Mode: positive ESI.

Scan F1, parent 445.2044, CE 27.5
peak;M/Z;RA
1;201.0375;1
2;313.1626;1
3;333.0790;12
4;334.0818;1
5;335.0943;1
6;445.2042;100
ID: [M+Na]+ of C19H34O10; a weak lead is 1-Octen-3-yl primeveroside, C=CC(CCCCC)OC1OC(COC2OCC(O)C(O)C2O)C(O)C(O)C1O or something close to it. Likely class: Fatty Acyls.
Peaks: 201.0375 = C6H10NaO6+ | 313.1626 = C14H26NaO6+ | 333.0790 = C11H18NaO10+ | 335.0943 = C11H20NaO10+ | 445.2042 = C19H34NaO10+ (precursor)
Possible structures for C19H34O10 [M+Na]+ (probability): 1-Octen-3-yl primeveroside, C=CC(CCCCC)OC1OC(COC2OCC(O)C(O)C2O)C(O)C(O)C1O (0.34) | other (0.66)

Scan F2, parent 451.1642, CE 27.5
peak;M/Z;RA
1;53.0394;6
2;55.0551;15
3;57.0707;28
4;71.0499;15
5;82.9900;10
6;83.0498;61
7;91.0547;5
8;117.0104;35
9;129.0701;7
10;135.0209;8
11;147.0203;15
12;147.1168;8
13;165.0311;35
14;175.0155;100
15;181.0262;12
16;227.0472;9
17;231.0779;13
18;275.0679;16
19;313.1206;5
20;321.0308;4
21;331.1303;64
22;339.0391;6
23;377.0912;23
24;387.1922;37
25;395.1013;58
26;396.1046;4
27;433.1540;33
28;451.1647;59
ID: Tentative composition C19H33O8P2+.
Peaks: 53.0394 = C4H5+ | 55.0551 = C4H7+ | 57.0707 = C4H9+ | 71.0499 = C4H7O+ | 82.9900 = H4O3P+ | 83.0498 = C5H7O+ | 91.0547 = C7H7+ | 129.0701 = C10H9+ | 135.0209 = C4H8O3P+ | 147.0203 = C5H8O3P+ | 147.1168 = C11H15+ | 165.0311 = C5H10O4P+ | 175.0155 = C6H8O4P+ | 181.0262 = C5H10O5P+ | 227.0472 = C10H12O4P+ | 231.0779 = C10H16O4P+ | 313.1206 = C15H22O5P+ | 339.0391 = C11H17O8P2+ | 377.0912 = C15H23O7P2+ (loss of C4H10O) | 395.1013 = C15H25O8P2+ (loss of C4H8) | 433.1540 = C19H31O7P2+ (loss of H2O) | 451.1647 = C19H33O8P2+ (precursor)

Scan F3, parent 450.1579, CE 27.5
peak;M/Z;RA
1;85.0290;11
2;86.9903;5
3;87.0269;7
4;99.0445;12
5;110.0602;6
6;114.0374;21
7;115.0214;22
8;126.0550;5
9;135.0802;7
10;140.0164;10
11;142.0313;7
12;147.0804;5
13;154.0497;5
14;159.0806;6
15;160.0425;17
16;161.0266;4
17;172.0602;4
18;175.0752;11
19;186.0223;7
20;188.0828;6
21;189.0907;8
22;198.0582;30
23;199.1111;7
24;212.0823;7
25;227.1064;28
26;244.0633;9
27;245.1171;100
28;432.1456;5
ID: Tentative composition C22H28NO7S+.
Peaks: 85.0290 = C4H5O2+ | 86.9903 = C3H3OS+ | 87.0269 = C4H7S+ | 99.0445 = C5H7O2+ | 110.0602 = C6H8NO+ | 114.0374 = C5H8NS+ | 115.0214 = C5H7OS+ | 126.0550 = C6H8NO2+ | 135.0802 = C9H11O+ | 140.0164 = C6H6NOS+ | 147.0804 = C10H11O+ | 154.0497 = C7H8NO3+ | 159.0806 = C11H11O+ | 160.0425 = C6H10NO2S+ | 161.0266 = C6H9O3S+ | 175.0752 = C11H11O2+ | 186.0223 = C7H8NO3S+ | 189.0907 = C12H13O2+ | 198.0582 = C9H12NO2S+ | 199.1111 = C14H15O+ | 227.1064 = C15H15O2+ | 244.0633 = C10H14NO4S+ | 245.1171 = C15H17O3+

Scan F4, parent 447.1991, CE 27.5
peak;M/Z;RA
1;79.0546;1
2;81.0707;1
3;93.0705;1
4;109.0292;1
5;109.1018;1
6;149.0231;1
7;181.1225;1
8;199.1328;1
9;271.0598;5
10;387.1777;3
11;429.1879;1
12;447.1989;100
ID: Tentative composition C22H32NaO8+.
Peaks: 79.0546 = C6H7+ | 81.0707 = C6H9+ | 93.0705 = C7H9+ | 109.0292 = C6H5O2+ | 109.1018 = C8H13+ | 149.0231 = C8H5O3+ | 181.1225 = C11H17O2+ | 199.1328 = C11H19O3+ | 387.1777 = C20H28NaO6+ (loss of C2H4O2) | 429.1879 = C22H30NaO7+ (loss of H2O) | 447.1989 = C22H32NaO8+ (precursor)

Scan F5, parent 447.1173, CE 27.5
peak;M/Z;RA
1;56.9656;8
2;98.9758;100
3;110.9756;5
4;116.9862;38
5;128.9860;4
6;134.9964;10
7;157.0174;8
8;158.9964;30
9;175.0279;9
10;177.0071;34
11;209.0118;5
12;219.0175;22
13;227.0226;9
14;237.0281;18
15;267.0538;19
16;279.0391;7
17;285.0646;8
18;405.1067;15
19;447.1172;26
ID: Mass differences fit C2H2O to 405.1067, C6H12O6 to 267.0538.

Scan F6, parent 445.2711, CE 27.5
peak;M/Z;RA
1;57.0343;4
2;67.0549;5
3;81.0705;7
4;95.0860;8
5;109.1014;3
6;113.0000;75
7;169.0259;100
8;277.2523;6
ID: Candidate ion formulas, none certain: C23H42O6P+ (86% of fragment height). The first would be C23H41O6P as [M+H]+. Assuming C23H42O6P+: fragments: 277.2523 C19H33O+, 169.0259 C4H10O5P+, 113.0000 CH6O4P+, 95.0860 C7H11+, 81.0705 C6H9+, 67.0549 C5H7+.

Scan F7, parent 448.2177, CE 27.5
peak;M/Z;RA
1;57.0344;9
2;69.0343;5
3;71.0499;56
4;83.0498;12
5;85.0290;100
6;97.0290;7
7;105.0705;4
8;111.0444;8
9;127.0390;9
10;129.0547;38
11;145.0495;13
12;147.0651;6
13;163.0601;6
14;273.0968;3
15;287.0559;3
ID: [M+NH4]+ of C20H30O10; a weak lead is CC1OC(OC2C(O)C(CO)OC(OCCc3ccccc3)C2O)C(O)C(O)C1O or something close to it. Likely class: Organooxygen compounds.
Peaks: 57.0344 = C3H5O+ | 69.0343 = C4H5O+ | 71.0499 = C4H7O+ | 83.0498 = C5H7O+ | 85.0290 = C4H5O2+ | 97.0290 = C5H5O2+ | 111.0444 = C6H7O2+ | 127.0390 = C6H7O3+ | 129.0547 = C6H9O3+ | 145.0495 = C6H9O4+ | 147.0651 = C6H11O4+ | 163.0601 = C6H11O5+
Possible structures for C20H30O10 [M+NH4]+ (probability): 2-Phenylethyl D-rutinoside, CC1OC(OCC2OC(OCCc3ccccc3)C(O)C(O)C2O)C(O)C(O)C1O (0.30) | CC1OC(OC2C(O)C(CO)OC(OCCc3ccccc3)C2O)C(O)C(O)C1O (0.05) | CC1OC(OC2C(OCCc3ccccc3)OC(CO)C(O)C2O)C(O)C(O)C1O (0.04) | other (0.61)

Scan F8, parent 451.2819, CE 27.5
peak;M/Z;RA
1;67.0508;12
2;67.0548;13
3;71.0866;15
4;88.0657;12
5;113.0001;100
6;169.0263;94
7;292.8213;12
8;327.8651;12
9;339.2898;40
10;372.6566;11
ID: Candidate ion formulas, none certain: C22H44O7P+ (58% of fragment height). Low-mass fragments fit 67.0548 C5H7+.

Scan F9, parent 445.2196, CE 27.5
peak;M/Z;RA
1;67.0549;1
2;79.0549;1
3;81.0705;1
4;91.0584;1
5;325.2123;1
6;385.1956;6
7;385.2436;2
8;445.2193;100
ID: Tentative composition C23H34NaO7+.

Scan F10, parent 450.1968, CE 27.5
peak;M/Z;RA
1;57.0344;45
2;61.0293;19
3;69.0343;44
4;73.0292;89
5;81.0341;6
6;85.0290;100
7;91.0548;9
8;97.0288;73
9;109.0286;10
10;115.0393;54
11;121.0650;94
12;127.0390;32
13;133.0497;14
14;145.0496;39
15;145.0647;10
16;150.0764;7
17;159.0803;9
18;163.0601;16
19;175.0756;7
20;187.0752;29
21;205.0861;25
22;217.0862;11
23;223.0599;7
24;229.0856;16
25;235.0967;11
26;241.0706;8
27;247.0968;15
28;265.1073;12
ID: [M+NH4]+ of C19H28O11; a weak lead is OCC1OC(OCCc2ccc(O)cc2)C(OC2OCC(O)C(O)C2O)C(O)C1O or something close to it. Likely class: Organooxygen compounds.
Peaks: 57.0344 = C3H5O+ | 61.0293 = C2H5O2+ | 69.0343 = C4H5O+ | 73.0292 = C3H5O2+ | 81.0341 = C5H5O+ | 85.0290 = C4H5O2+ | 91.0548 = C7H7+ | 97.0288 = C5H5O2+ | 109.0286 = C6H5O2+ | 115.0393 = C5H7O3+ | 121.0650 = C8H9O+ | 127.0390 = C6H7O3+ | 133.0497 = C5H9O4+ | 145.0496 = C6H9O4+ | 145.0647 = C10H9O+ | 150.0764 = C5H12NO4+ | 159.0803 = C11H11O+ | 163.0601 = C6H11O5+ | 175.0756 = C11H11O2+ | 187.0752 = C12H11O2+ | 205.0861 = C12H13O3+ | 217.0862 = C13H13O3+ | 223.0599 = C11H11O5+ | 229.0856 = C14H13O3+ | 235.0967 = C13H15O4+ | 241.0706 = C11H13O6+ | 247.0968 = C14H15O4+
Possible structures for C19H28O11 [M+NH4]+ (probability): OCC1OC(OCCc2ccc(O)cc2)C(OC2OCC(O)C(O)C2O)C(O)C1O (0.29) | OCCc1ccc(OC2OC(COC3OCC(O)C(O)C3O)C(O)C(O)C2O)cc1 (0.09) | Oc1ccc(CCOC2OC(COC3OCC(O)C(O)C3O)C(O)C(O)C2O)cc1 (0.08) | Darendoside A, OCC1OC(OCCc2ccc(O)cc2)C(OC2OCC(O)(CO)C2O)C(O)C1O (0.03) | other (0.51)

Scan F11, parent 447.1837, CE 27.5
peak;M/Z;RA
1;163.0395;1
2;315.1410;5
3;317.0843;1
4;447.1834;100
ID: C18H32NaO11+; most likely C18H32O11 as [M+Na]+. No structure assigned. Likely class: Fatty Acyls.
Peaks: 163.0395 = C9H7O3+ | 315.1410 = C13H24NaO7+ | 317.0843 = C11H18NaO9+ | 447.1834 = C18H32NaO11+ (precursor)
Possible structures for C18H32O11 [M+Na]+ (probability): CCC1OC1CCCOC1OC(COC2OCC(O)C(O)C2O)C(O)C(O)C1O (in silico) (0.07) | CC(=CCOC1OC(COC2OCC(O)(CO)C2O)C(O)C(O)C1O)C(C)(C)O (0.03) | other (0.90)

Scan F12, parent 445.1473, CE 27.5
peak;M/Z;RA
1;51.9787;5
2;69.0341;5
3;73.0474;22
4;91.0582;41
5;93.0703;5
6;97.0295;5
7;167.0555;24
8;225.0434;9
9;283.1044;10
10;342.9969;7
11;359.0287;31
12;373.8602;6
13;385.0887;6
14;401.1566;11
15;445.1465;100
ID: Tentative composition C21H26NaO9+.

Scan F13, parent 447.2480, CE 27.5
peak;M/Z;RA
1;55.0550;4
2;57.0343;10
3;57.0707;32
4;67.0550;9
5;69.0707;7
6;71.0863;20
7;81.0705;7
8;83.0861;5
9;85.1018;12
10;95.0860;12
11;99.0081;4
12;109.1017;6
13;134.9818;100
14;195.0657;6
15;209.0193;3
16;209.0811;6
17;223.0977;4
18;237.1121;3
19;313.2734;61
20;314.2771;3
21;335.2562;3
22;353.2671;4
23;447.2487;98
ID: [M+Na]+ of C20H41O7P; a weak lead is CCCCCCCCCCCCCCCC(=O)OCC(O)COP(=O)(O)OC or something close to it. Likely class: Glycerophospholipids.
Peaks: 55.0550 = C4H7+ | 57.0343 = C3H5O+ | 57.0707 = C4H9+ | 67.0550 = C5H7+ | 69.0707 = C5H9+ | 71.0863 = C5H11+ | 81.0705 = C6H9+ | 83.0861 = C6H11+ | 85.1018 = C6H13+ | 95.0860 = C7H11+ | 109.1017 = C8H13+ | 134.9818 = CH5NaO4P+ | 195.0657 = C10H11O4+ | 209.0811 = C11H13O4+ | 313.2734 = C19H37O3+ | 447.2487 = C20H41NaO7P+ (precursor)
Possible structures for C20H41O7P [M+Na]+ (probability): CCCCCCCCCCCCCCCC(=O)OCC(O)COP(=O)(O)OC (0.51) | CCCCCCCCCCCCCCCC(=O)OC(CO)COP(=O)(O)OC (in silico) (0.05) | other (0.44)

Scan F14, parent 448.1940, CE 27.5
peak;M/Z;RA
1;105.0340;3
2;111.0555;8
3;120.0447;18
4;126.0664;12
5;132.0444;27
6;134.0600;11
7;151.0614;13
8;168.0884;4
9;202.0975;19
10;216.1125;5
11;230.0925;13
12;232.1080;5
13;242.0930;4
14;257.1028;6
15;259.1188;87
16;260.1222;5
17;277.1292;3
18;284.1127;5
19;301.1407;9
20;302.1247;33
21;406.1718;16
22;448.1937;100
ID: [M+H]+ of C19H25N7O6; a weak lead is NC1=NC2NCC(CNc3ccc(C(=O)NC(CCC(=O)O)C(=O)O)cc3)NC2C(=O)N1 or something close to it. Likely class: Carboxylic acids and derivatives.
Peaks: 111.0555 = C5H7N2O+ | 120.0447 = C7H6NO+ | 126.0664 = C5H8N3O+ | 132.0444 = C8H6NO+ | 134.0600 = C8H8NO+ | 151.0614 = C6H7N4O+ | 168.0884 = C6H10N5O+ | 202.0975 = C11H12N3O+ | 230.0925 = C12H12N3O2+ | 232.1080 = C12H14N3O2+ | 242.0930 = C13H12N3O2+ | 284.1127 = C13H18NO6+ | 302.1247 = C14H16N5O3+ | 406.1718 = C18H24N5O6+ (loss of CH2N2) | 448.1937 = C19H26N7O6+ (precursor)
Possible structures for C19H25N7O6 [M+H]+ (probability): NC1=NC2NCC(CNc3ccc(C(=O)NC(CCC(=O)O)C(=O)O)cc3)NC2C(=O)N1 (0.37) | other (0.63)

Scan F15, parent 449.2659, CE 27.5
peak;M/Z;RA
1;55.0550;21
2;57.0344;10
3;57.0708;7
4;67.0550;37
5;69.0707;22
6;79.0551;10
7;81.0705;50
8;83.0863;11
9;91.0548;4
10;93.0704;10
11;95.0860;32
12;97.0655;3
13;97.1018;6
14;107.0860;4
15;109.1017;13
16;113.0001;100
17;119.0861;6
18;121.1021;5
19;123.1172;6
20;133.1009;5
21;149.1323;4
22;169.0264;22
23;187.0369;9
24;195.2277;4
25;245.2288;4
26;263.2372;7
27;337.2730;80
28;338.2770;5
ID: C22H42O7P+; most likely C22H41O7P as [M+H]+. No structure assigned.
Peaks: 55.0550 = C4H7+ | 57.0344 = C3H5O+ | 57.0708 = C4H9+ | 67.0550 = C5H7+ | 69.0707 = C5H9+ | 79.0551 = C6H7+ | 81.0705 = C6H9+ | 83.0863 = C6H11+ | 93.0704 = C7H9+ | 95.0860 = C7H11+ | 97.1018 = C7H13+ | 107.0860 = C8H11+ | 109.1017 = C8H13+ | 113.0001 = CH6O4P+ | 119.0861 = C9H11+ | 121.1021 = C9H13+ | 123.1172 = C9H15+ | 133.1009 = C10H13+ | 169.0264 = C4H10O5P+ | 187.0369 = C4H12O6P+ | 263.2372 = C18H31O+
Possible structures for C22H41O7P [M+H]+ (probability): CCCCCC=CCC=CCCCCCCCC(=O)OCC(O)COP(=O)(O)OC (0.50) | CCCCCC=CCC=CCCCCCCCC(=O)OC(CO)COP(=O)(O)OC (in silico) (0.04) | other (0.46)

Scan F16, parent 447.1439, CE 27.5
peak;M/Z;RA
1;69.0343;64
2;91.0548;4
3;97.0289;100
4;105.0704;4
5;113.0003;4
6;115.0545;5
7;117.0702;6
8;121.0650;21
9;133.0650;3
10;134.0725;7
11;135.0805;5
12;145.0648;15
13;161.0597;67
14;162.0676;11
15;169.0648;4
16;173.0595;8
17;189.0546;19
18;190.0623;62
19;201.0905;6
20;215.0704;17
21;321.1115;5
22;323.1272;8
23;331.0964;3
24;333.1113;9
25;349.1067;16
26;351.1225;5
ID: Tentative composition C26H23O7+.
Peaks: 69.0343 = C4H5O+ | 91.0548 = C7H7+ | 97.0289 = C5H5O2+ | 115.0545 = C9H7+ | 117.0702 = C9H9+ | 121.0650 = C8H9O+ | 135.0805 = C9H11O+ | 145.0648 = C10H9O+ | 161.0597 = C10H9O2+ | 162.0676 = C10H10O2+• | 173.0595 = C11H9O2+ | 189.0546 = C11H9O3+ | 190.0623 = C11H10O3+• | 201.0905 = C13H13O2+ | 215.0704 = C13H11O3+ | 323.1272 = C20H19O4+ | 349.1067 = C21H17O5+ (loss of C5H6O2) | 351.1225 = C21H19O5+ (loss of C5H4O2)

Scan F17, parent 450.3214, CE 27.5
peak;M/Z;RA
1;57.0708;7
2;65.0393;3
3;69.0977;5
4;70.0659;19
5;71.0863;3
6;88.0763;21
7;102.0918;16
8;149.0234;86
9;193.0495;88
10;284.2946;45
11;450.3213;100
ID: Tentative composition C26H44NO5+.
Peaks: 57.0708 = C4H9+ | 70.0659 = C4H8N+ | 88.0763 = C4H10NO+ | 102.0918 = C5H12NO+ | 149.0234 = C8H5O3+ | 193.0495 = C10H9O4+ | 284.2946 = C18H38NO+ | 450.3213 = C26H44NO5+ (precursor)
Possible structures for C26H43NO5 [M+H]+ (probability): CCCCCCCCCCCCCCN(CCO)CCOC(=O)c1ccc(C(=O)O)cc1 (in silico) (0.12) | other (0.88)

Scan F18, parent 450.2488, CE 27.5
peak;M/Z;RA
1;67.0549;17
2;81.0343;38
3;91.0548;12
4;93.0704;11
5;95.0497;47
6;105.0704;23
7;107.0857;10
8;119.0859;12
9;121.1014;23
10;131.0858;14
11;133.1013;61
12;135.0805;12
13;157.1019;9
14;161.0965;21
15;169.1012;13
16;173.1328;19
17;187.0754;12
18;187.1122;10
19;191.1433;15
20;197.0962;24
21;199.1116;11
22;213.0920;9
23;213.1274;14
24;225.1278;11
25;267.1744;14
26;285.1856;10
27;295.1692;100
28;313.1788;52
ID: C24H36NO7+; most likely C24H32O7 as [M+NH4]+. No structure assigned.
Peaks: 67.0549 = C5H7+ | 81.0343 = C5H5O+ | 91.0548 = C7H7+ | 93.0704 = C7H9+ | 95.0497 = C6H7O+ | 105.0704 = C8H9+ | 107.0857 = C8H11+ | 119.0859 = C9H11+ | 121.1014 = C9H13+ | 131.0858 = C10H11+ | 133.1013 = C10H13+ | 135.0805 = C9H11O+ | 157.1019 = C12H13+ | 161.0965 = C11H13O+ | 169.1012 = C13H13+ | 173.1328 = C13H17+ | 187.0754 = C12H11O2+ | 187.1122 = C13H15O+ | 191.1433 = C13H19O+ | 197.0962 = C14H13O+ | 199.1116 = C14H15O+ | 213.0920 = C14H13O2+ | 213.1274 = C15H17O+ | 225.1278 = C16H17O+ | 267.1744 = C19H23O+ | 285.1856 = C19H25O2+
Possible structures for C24H32O7 [M+NH4]+ (probability): Gelomulide O, CC(=O)OC1CC(OC(C)=O)C2(C)C(CCC34OC3C3=C(C)C(=O)OC3CC42)C1(C)C (0.31) | other (0.69)

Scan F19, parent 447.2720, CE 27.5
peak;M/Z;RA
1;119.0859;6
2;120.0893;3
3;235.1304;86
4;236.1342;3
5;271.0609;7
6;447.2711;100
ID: Tentative composition C24H40NaO6+.
Peaks: 119.0859 = C9H11+ | 235.1304 = C12H20NaO3+ | 447.2711 = C24H40NaO6+ (precursor)

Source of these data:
Source given for the study: Leonurus japonicus
Instrument: Q Exactive
Study: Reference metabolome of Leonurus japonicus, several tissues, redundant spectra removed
